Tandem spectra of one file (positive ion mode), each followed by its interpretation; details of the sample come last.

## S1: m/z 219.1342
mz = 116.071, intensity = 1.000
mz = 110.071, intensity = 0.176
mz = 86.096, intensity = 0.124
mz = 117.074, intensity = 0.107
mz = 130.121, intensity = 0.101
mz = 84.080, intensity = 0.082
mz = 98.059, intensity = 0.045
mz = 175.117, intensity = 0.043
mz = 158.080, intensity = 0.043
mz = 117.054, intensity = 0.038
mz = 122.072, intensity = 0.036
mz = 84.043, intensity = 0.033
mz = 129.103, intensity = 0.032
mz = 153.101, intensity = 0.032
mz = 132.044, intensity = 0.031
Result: Likely formula C9H18N2O4 ([M+H]+, ion C9H19N2O4+). Class: Carboxylic acids and derivatives. Elutes at 50 s.
Assigned peaks: 84.080: C5H10N+; 86.096: C5H12N+; 116.071: C5H10NO2+; 130.121: C7H16NO+; 158.080: C7H12NO3+

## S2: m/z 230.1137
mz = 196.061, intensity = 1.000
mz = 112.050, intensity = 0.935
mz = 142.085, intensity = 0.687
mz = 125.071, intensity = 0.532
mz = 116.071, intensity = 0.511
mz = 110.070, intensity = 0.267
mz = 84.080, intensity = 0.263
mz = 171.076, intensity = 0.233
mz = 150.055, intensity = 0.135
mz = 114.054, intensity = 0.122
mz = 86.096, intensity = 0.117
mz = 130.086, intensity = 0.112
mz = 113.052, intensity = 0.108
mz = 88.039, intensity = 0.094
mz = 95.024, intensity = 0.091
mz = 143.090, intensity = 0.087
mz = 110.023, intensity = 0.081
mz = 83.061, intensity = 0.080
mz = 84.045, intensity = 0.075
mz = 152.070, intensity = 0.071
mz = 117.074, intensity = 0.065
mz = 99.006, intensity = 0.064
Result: Likely formula C9H15N3O4 ([M+H]+, ion C9H16N3O4+). Class: Carboxylic acids and derivatives. Elutes at 50 s.
Chance of each structure for C9H15N3O4 [M+H]+: 0.52 asparagylproline, NC(=O)CC(N)C(=O)N1CCCC1C(=O)O; 0.48 something else
Assigned peaks: 83.061: C4H7N2+; 84.045: C4H6NO+; 84.080: C5H10N+; 86.096: C5H12N+; 88.039: C3H6NO2+; 95.024: C4H3N2O+; 110.023: C5H4NO2+; 110.070: C5H8N3+; 112.050: C4H6N3O+; 116.071: C5H10NO2+; 125.071: C6H9N2O+; 130.086: C6H12NO2+; 142.085: C7H12NO2+; 150.055: C8H8NO2+; 152.070: C8H10NO2+; 171.076: C7H11N2O3+

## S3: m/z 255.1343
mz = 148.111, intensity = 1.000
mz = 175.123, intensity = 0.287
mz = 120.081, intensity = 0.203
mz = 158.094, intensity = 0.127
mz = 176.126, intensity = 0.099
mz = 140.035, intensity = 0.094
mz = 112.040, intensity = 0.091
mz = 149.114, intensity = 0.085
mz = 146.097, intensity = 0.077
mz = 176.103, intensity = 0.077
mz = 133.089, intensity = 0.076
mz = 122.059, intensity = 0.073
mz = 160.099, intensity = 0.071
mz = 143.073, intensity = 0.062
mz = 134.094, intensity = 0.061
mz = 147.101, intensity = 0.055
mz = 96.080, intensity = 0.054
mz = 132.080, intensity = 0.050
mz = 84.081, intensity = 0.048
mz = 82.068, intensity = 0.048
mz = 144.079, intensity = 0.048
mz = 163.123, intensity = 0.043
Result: Likely formula C12H18N2O4 ([M+H]+, ion C12H19N2O4+). Elutes at 143 s.
Chance of each structure for C12H18N2O4 [M+H]+: 0.30 pyrraline, NC(CCCCn1c(C=O)ccc1CO)C(=O)O; 0.70 something else
Assigned peaks: 84.081: C5H10N+; 96.080: C6H10N+; 120.081: C8H10N+; 122.059: C7H8NO+; 132.080: C9H10N+; 140.035: C6H6NO3+; 147.101: C7H15O3+; 148.111: C10H14N+; 163.123: C10H15N2+; 175.123: C11H15N2+

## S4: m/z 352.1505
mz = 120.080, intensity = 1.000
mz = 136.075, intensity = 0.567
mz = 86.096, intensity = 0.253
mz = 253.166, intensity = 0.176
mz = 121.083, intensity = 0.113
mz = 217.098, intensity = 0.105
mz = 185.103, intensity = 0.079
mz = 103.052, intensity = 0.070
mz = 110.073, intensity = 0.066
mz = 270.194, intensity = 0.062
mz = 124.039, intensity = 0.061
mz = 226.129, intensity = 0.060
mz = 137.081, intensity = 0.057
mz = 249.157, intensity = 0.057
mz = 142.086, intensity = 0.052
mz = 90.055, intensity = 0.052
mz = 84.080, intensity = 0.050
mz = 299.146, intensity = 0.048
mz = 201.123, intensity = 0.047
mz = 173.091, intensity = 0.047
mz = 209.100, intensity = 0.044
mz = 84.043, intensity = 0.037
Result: [M+H]+ of C16H21N3O6; a weak lead is Asp-Ala-Phe, CC(NC(=O)C(N)CC(=O)O)C(=O)NC(Cc1ccccc1)C(=O)O or something close to it. Elutes at 185 s.
Assigned peaks: 84.080: C5H10N+; 86.096: C5H12N+; 90.055: C3H8NO2+; 120.080: C8H10N+; 124.039: C6H6NO2+; 136.075: C8H10NO+; 142.086: C7H12NO2+; 173.091: C7H13N2O3+; 201.123: C9H17N2O3+

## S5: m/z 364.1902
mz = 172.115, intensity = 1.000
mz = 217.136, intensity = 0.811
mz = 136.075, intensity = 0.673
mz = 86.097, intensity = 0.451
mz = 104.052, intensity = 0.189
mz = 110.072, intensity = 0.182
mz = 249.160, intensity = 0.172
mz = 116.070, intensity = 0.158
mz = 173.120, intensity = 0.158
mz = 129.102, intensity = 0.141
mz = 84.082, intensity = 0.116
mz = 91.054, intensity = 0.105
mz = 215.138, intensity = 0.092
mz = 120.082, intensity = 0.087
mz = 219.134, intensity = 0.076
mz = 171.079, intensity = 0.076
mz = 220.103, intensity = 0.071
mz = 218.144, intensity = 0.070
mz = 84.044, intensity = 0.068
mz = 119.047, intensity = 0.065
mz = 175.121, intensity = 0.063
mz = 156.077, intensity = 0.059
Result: Small ions: 136.075 C8H10NO+, 129.102 C6H13N2O+, 116.070 C5H10NO2+, 110.072 C5H8N3+, 91.054 C7H7+, 86.097 C5H12N+, 84.044 C4H6NO+. Formula candidates: C15H30N3O5S+, score 0.36. Elutes at 189 s.

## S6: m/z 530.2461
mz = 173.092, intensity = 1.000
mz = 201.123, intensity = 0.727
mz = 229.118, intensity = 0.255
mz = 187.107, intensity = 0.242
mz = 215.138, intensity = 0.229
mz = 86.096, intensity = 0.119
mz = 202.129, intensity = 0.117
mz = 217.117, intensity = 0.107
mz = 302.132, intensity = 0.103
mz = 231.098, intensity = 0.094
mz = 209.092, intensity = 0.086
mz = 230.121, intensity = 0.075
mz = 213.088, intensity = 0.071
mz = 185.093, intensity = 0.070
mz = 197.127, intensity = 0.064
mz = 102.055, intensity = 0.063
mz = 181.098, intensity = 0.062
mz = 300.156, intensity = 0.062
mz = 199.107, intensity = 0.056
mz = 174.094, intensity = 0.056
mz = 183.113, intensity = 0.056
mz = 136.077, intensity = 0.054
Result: Likely formula C22H35N5O10 ([M+H]+, ion C22H36N5O10+). A better scan would help confirm this. Elutes at 194 s.
Chance of each structure for C22H35N5O10 [M+H]+: 0.06 CCC(C)C(NC(=O)C(N)CCC(=O)O)C(=O)N1CCCC1C(=O)NC(CC(=O)O)C(=O)NCC(=O)O (in silico); 0.04 CC(C)CC(NC(=O)C(N)CCC(=O)O)C(=O)N1CCCC1C(=O)NC(CC(=O)O)C(=O)NCC(=O)O (in silico); 0.90 something else
Assigned peaks: 86.096: C5H12N+; 102.055: C4H8NO2+; 173.092: C7H13N2O3+; 183.113: C9H15N2O2+; 185.093: C8H13N2O3+; 187.107: C8H15N2O3+; 197.127: C10H17N2O2+; 199.107: C9H15N2O3+; 201.123: C9H17N2O3+; 209.092: C10H13N2O3+; 215.138: C10H19N2O3+; 217.117: C9H17N2O4+; 229.118: C10H17N2O4+; 231.098: C9H15N2O5+

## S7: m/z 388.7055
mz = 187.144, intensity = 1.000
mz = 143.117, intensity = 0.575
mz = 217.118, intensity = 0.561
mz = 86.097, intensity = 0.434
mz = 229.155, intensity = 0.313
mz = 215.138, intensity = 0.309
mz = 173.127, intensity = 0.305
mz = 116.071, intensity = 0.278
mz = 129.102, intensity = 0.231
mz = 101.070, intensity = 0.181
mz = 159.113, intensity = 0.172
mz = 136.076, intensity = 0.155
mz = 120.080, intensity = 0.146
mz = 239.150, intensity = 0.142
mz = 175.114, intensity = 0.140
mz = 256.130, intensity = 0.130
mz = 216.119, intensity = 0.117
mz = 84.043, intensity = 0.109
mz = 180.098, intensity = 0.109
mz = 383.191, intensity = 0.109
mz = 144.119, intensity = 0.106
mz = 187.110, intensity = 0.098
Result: Small ions: 159.113 C7H15N2O2+, 143.117 C7H15N2O+, 136.076 C8H10NO+, 129.102 C6H13N2O+, 120.080 C8H10N+, 101.070 C4H9N2O+, 86.097 C5H12N+. Elutes at 199 s.

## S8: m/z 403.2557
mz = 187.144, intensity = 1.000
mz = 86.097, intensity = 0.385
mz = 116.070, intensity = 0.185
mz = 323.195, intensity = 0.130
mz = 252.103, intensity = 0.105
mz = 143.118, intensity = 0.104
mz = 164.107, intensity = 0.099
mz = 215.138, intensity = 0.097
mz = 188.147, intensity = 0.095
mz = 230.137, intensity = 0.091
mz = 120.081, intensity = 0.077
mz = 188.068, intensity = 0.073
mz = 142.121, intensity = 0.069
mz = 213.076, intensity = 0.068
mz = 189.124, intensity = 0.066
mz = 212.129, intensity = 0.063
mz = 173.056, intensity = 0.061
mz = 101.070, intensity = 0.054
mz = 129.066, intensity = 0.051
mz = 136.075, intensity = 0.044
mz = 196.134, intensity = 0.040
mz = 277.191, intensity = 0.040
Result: Likely formula C18H34N4O6 ([M+H]+, ion C18H35N4O6+). A better scan would help confirm this. Elutes at 212 s.
Assigned peaks: 86.097: C5H12N+; 101.070: C4H9N2O+; 116.070: C5H10NO2+; 120.081: C8H10N+; 129.066: C5H9N2O2+; 136.075: C8H10NO+; 143.118: C7H15N2O+; 164.107: C10H14NO+; 173.056: C6H9N2O4+; 187.144: C9H19N2O2+; 189.124: C8H17N2O3+; 213.076: C10H13O5+; 215.138: C10H19N2O3+; 323.195: C17H27N2O4+

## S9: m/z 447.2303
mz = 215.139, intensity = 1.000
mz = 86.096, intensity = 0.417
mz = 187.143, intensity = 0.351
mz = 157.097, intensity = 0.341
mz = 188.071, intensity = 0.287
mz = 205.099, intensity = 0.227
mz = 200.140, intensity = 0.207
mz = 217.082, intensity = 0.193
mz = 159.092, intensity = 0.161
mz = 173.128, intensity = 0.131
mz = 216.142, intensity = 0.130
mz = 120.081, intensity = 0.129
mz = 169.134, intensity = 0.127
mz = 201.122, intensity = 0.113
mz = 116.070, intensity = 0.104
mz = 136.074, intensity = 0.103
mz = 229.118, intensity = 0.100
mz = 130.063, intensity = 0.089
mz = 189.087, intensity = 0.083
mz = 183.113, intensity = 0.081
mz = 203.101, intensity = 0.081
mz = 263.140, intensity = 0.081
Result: Small ions: 173.128 C8H17N2O2+, 159.092 C10H11N2+, 157.097 C7H13N2O2+, 120.081 C8H10N+, 116.070 C5H10NO2+, 86.096 C5H12N+. Elutes at 214 s.

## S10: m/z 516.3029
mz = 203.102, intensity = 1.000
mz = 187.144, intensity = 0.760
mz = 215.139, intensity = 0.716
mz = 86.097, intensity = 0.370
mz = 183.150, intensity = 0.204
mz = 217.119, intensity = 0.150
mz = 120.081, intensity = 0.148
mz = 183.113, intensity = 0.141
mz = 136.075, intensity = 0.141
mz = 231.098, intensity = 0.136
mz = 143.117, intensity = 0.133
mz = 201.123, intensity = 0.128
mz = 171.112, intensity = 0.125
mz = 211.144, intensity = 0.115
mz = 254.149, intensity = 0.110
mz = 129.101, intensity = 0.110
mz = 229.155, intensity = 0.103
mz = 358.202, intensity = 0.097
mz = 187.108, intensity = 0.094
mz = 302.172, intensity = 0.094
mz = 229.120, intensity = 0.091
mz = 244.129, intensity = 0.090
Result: Likely formula C23H41N5O8 ([M+H]+, ion C23H42N5O8+). Elutes at 216 s.
Assigned peaks: 86.097: C5H12N+; 120.081: C8H10N+; 129.101: C6H13N2O+; 136.075: C8H10NO+; 143.117: C7H15N2O+; 183.113: C9H15N2O2+; 183.150: C10H19N2O+; 187.108: C8H15N2O3+; 187.144: C9H19N2O2+; 201.123: C9H17N2O3+; 203.102: C8H15N2O4+; 211.144: C11H19N2O2+; 215.139: C10H19N2O3+; 217.119: C9H17N2O4+; 231.098: C9H15N2O5+; 244.129: C10H18N3O4+; 254.149: C12H20N3O3+; 358.202: C21H28NO4+

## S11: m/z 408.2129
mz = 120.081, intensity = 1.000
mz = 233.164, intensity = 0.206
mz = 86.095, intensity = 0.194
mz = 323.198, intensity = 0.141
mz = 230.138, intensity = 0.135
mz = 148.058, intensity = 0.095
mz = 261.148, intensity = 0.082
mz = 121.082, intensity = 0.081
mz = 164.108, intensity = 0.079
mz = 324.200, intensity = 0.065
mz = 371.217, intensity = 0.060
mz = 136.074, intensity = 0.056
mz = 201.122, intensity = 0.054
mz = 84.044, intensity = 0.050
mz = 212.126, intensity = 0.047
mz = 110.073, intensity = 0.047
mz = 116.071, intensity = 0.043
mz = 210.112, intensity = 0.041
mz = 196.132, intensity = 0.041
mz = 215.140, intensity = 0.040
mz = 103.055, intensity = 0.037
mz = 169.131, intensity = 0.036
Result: Likely formula C20H29N3O6 ([M+H]+, ion C20H30N3O6+). Elutes at 217 s.
Chance of each structure for C20H29N3O6 [M+H]+: 0.15 Phe-Glu-Ile, CCC(C)C(NC(=O)C(CCC(=O)O)NC(=O)C(N)Cc1ccccc1)C(=O)O; 0.13 Phe-Leu-Glu, CC(C)CC(NC(=O)C(N)Cc1ccccc1)C(=O)NC(CCC(=O)O)C(=O)O; 0.10 Phe-Ile-Glu, CCC(C)C(NC(=O)C(N)Cc1ccccc1)C(=O)NC(CCC(=O)O)C(=O)O; 0.08 Phe-Glu-Leu, CC(C)CC(NC(=O)C(CCC(=O)O)NC(=O)C(N)Cc1ccccc1)C(=O)O; 0.54 something else
Assigned peaks: 84.044: C4H6NO+; 86.095: C5H12N+; 116.071: C5H10NO2+; 120.081: C8H10N+; 196.132: C11H18NO2+; 201.122: C9H17N2O3+; 210.112: C11H16NO3+; 230.138: C11H20NO4+; 233.164: C14H21N2O+; 261.148: C16H21O3+

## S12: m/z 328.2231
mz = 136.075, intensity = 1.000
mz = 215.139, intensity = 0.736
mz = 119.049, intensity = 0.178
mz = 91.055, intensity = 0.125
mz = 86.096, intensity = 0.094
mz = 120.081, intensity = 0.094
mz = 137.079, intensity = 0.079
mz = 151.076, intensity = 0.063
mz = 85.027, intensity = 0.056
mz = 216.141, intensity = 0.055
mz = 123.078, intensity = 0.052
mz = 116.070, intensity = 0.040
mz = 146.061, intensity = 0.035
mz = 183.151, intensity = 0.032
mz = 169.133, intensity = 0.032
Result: Likely formula C16H29N3O4 ([M+H]+, ion C16H30N3O4+). Elutes at 218 s.
Assigned peaks: 86.096: C5H12N+; 91.055: C7H7+; 119.049: C8H7O+; 120.081: C8H10N+; 136.075: C8H10NO+; 215.139: C10H19N2O3+

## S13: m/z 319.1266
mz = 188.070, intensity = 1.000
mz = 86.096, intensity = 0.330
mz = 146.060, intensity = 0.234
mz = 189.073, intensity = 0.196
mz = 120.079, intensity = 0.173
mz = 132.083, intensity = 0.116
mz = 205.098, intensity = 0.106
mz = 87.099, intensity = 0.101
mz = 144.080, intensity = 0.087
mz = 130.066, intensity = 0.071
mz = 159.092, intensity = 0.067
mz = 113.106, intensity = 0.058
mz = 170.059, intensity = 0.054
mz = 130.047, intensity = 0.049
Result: Likely formula C14H20N2O5 ([M+Na]+, ion C14H20N2NaO5+). This ion alone may not settle the call. Elutes at 230 s.
Assigned peaks: 86.096: C5H12N+; 120.079: C6H11NNa+; 130.047: C3H9NNaO3+; 130.066: C9H8N+; 144.080: C10H10N+; 146.060: C9H8NO+; 159.092: C10H11N2+; 170.059: C11H8NO+; 188.070: C11H10NO2+; 205.098: C11H13N2O2+

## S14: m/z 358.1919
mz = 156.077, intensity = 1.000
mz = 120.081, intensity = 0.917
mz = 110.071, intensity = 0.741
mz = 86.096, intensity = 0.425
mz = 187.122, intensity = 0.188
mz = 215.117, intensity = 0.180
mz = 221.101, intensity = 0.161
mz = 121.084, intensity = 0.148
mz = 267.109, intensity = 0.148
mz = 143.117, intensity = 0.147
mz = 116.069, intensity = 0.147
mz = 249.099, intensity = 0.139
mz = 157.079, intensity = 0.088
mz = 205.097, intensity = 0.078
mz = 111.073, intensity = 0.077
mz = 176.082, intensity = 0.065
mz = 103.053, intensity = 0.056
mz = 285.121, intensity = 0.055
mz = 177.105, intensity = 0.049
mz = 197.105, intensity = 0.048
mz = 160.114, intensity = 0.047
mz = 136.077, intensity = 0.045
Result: Small ions: 156.077 C6H10N3O2+, 120.081 C8H10N+, 110.071 C5H8N3+, 86.096 C5H12N+. Elutes at 234 s.

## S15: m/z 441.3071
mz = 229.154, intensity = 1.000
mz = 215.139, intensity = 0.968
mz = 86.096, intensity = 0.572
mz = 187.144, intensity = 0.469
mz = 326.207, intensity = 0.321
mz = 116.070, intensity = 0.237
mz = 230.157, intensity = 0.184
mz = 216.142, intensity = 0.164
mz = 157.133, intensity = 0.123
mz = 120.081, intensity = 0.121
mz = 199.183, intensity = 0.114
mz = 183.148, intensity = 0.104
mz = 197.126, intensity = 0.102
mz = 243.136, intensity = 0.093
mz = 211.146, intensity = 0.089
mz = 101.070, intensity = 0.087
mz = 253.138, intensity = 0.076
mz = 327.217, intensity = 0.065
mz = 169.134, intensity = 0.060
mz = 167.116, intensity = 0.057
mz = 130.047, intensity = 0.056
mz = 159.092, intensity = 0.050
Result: Likely formula C22H40N4O5 ([M+H]+, ion C22H41N4O5+). A better scan would help confirm this. Elutes at 237 s.
Assigned peaks: 86.096: C5H12N+; 101.070: C4H9N2O+; 116.070: C5H10NO2+; 120.081: C8H10N+; 157.133: C8H17N2O+; 159.092: C10H11N2+; 169.134: C9H17N2O+; 183.148: C10H19N2O+; 187.144: C9H19N2O2+; 215.139: C10H19N2O3+; 229.154: C11H21N2O3+; 326.207: C16H28N3O4+

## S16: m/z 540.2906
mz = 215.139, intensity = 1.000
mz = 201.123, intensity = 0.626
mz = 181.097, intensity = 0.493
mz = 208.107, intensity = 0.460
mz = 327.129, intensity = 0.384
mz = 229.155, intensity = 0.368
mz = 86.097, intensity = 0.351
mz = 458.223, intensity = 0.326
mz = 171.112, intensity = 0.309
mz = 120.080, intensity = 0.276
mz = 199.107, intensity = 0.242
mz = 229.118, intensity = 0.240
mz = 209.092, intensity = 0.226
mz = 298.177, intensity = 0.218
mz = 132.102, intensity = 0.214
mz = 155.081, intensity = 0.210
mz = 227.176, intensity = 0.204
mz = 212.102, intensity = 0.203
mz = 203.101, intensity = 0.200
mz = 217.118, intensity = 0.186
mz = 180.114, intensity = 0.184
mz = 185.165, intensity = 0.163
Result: Small ions: 132.102 C6H14NO2+, 120.080 C8H10N+. Elutes at 238 s.

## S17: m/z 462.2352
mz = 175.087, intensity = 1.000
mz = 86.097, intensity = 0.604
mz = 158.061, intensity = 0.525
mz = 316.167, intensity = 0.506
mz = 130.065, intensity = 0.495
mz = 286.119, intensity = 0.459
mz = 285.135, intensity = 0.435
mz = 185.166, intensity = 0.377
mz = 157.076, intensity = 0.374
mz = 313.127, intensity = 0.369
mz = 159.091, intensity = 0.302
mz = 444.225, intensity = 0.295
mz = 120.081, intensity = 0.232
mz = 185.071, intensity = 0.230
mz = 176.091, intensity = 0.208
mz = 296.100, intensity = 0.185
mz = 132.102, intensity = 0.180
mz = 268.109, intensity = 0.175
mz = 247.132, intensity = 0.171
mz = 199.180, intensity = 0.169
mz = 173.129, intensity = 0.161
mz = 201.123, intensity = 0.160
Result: Likely formula C22H31N5O6 ([M+H]+, ion C22H32N5O6+). Elutes at 239 s.
Assigned peaks: 86.097: C5H12N+; 120.081: C8H10N+; 130.065: C9H8N+; 132.102: C6H14NO2+; 157.076: C10H9N2+; 159.091: C10H11N2+; 175.087: C10H11N2O+; 185.071: C11H9N2O+; 199.180: C11H23N2O+; 201.123: C9H17N2O3+; 247.132: C15H19O3+; 268.109: C17H16O3+•; 285.135: C15H17N4O2+; 286.119: C15H16N3O3+; 296.100: C13H16N2O6+•; 313.127: C13H19N3O6+•

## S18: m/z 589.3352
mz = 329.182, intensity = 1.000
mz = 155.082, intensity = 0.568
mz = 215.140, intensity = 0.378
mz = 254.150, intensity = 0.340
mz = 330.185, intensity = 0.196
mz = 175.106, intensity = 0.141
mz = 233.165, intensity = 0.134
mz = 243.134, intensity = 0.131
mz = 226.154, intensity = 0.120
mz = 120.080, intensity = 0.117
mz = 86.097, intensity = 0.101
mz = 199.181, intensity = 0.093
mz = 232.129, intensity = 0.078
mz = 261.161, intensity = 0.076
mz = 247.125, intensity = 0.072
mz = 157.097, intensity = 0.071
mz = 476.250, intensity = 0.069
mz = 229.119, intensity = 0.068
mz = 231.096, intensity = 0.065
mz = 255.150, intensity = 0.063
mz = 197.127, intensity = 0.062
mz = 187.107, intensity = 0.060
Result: Tentative composition C29H45N6O7+. Elutes at 240 s.
Assigned peaks: 86.097: C5H12N+; 120.080: C8H10N+; 155.082: C7H11N2O2+; 157.097: C7H13N2O2+; 187.107: C8H15N2O3+; 226.154: C11H20N3O2+; 229.119: C11H13N6+; 232.129: C9H18N3O4+; 233.165: C14H21N2O+; 254.150: C12H20N3O3+; 329.182: C14H25N4O5+; 476.250: C23H34N5O6+

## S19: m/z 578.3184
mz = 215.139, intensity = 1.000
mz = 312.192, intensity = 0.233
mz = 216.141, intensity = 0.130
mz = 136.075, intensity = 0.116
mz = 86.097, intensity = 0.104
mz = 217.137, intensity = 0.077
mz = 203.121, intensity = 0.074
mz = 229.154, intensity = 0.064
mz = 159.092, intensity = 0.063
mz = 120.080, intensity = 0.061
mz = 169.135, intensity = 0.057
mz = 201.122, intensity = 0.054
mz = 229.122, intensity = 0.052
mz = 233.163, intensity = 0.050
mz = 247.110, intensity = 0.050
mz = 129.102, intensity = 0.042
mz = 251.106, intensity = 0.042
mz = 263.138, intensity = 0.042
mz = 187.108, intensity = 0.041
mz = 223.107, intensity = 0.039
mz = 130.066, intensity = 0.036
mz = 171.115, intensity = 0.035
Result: Tentative composition C28H44N5O8+. Elutes at 243 s.
Assigned peaks: 86.097: C5H12N+; 120.080: C8H10N+; 129.102: C6H13N2O+; 136.075: C8H10NO+; 159.092: C10H11N2+; 187.108: C8H15N2O3+; 215.139: C10H19N2O3+; 229.122: C15H17O2+; 229.154: C11H21N2O3+; 251.106: C17H15O2+; 263.138: C14H19N2O3+; 312.192: C15H26N3O4+

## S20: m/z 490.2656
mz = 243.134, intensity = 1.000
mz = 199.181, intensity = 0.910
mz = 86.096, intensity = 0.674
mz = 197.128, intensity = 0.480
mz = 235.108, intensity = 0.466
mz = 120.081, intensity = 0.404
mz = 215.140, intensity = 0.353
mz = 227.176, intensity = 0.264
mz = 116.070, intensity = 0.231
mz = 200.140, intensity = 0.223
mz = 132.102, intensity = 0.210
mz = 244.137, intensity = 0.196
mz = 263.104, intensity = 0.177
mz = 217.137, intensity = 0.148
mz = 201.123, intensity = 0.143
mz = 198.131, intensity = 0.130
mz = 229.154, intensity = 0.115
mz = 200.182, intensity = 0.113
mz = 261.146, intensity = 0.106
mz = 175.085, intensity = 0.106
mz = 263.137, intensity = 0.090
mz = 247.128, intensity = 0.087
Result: Tentative composition C24H36N5O6+. Elutes at 247 s.
Assigned peaks: 86.096: C5H12N+; 116.070: C5H10NO2+; 120.081: C8H10N+; 132.102: C6H14NO2+; 175.085: C8H9N5+•; 197.128: C10H17N2O2+; 199.181: C11H23N2O+; 200.140: C9H18N3O2+; 201.123: C9H17N2O3+; 227.176: C12H23N2O2+; 229.154: C11H21N2O3+; 235.108: C12H15N2O3+; 243.134: C11H19N2O4+; 247.128: C10H19N2O5+; 263.104: C16H13N3O+•

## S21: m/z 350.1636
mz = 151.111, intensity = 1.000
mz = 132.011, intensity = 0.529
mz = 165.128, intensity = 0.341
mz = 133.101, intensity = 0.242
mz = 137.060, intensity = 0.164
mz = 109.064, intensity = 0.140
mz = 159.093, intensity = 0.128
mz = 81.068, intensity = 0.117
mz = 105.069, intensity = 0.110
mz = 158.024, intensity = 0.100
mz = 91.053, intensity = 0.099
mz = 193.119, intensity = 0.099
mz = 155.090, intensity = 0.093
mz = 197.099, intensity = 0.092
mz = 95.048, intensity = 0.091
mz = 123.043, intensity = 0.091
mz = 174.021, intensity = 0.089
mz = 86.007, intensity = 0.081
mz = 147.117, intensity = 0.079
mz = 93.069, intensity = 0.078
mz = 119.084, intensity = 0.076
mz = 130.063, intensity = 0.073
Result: Small ions: 151.111 C10H15O+, 147.117 C11H15+, 137.060 C8H9O2+, 133.101 C10H13+, 105.069 C8H9+. Elutes at 249 s.

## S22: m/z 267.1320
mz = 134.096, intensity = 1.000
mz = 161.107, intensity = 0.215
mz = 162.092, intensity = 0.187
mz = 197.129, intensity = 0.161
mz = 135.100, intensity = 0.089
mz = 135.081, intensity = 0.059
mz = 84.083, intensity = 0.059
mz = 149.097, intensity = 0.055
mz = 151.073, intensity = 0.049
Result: Small ions: 161.107 C10H13N2+, 134.096 C9H12N+. Elutes at 253 s.

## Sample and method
Species: Kyphosus
Instrument: maXis
Method: polar C18, ESI positive, DDA, maXis HD
Gut section: midgut 3
Extract: 50% MeOH/H2O
Material: gut digesta
Study: Fishgut Samples from Kona June 2019
Tags: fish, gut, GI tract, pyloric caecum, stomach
